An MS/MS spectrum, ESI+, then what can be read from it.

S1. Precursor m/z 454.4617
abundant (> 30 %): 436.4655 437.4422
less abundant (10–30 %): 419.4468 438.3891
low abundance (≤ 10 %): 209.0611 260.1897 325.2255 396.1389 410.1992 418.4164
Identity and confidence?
Tentative composition C29H60NO2+. This scan alone may not settle the call. Much of the strong signal is not assigned to this ion. Retention time: 2298 s.

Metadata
Species: Homo sapiens
MS platform: LTQ Orbitrap Velos
Method: lipidomics, positive mode
Time: 0 hours
Material: Calu-3 2B4 cells
Treatment: MERS-CoV delta4b mutant infection
Study: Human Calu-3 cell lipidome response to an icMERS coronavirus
